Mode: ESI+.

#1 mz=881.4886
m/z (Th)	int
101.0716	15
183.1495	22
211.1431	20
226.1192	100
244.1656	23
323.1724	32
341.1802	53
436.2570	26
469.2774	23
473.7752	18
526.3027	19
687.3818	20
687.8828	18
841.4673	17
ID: Low-mass fragments fit 101.0716 C4H9N2O+. RT 4.5 min.

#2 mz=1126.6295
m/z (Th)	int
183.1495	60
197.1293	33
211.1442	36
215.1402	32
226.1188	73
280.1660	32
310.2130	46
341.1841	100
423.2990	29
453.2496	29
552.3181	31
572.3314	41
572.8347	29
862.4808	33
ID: Unassigned. RT 4.6 min.

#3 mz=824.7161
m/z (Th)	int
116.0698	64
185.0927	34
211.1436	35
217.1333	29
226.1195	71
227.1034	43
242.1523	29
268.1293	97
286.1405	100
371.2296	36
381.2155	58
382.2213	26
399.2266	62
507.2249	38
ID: Low-mass fragments fit 116.0698 C5H10NO2+. RT 4.9 min.

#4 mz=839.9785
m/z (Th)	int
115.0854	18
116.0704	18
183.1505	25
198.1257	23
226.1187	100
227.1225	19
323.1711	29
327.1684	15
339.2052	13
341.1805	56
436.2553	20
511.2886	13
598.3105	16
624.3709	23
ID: Low-mass fragments fit 116.0704 C5H10NO2+, 115.0854 C5H11N2O+. RT 4.6 min.

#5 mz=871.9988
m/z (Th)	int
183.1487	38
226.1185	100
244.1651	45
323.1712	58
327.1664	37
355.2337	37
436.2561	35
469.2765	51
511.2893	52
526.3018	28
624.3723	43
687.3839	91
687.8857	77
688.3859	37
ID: Unassigned. RT 4.4 min.

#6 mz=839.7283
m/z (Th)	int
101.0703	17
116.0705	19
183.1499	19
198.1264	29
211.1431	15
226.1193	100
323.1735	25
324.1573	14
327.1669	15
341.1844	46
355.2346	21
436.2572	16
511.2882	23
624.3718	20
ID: Low-mass fragments fit 116.0705 C5H10NO2+, 101.0703 C4H9N2O+. RT 4.6 min.

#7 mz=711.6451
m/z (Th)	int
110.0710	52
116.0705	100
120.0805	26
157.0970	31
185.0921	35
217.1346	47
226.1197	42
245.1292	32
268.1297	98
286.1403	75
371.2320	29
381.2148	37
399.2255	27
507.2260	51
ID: Low-mass fragments fit 116.0705 C5H10NO2+. RT 4.7 min.

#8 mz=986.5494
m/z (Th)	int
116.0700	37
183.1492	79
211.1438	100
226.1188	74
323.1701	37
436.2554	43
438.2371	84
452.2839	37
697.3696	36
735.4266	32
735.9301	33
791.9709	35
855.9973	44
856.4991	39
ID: Low-mass fragments fit 116.0700 C5H10NO2+. RT 4.8 min.

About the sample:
Organism: Homo sapiens
Acquired on: maXis
Preparation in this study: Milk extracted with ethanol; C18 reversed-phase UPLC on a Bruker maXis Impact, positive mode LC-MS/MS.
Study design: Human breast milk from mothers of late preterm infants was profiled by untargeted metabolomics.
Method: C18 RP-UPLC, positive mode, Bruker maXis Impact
Material: breast milk
Clinical group: healthy
Extract: ethanol
Accession: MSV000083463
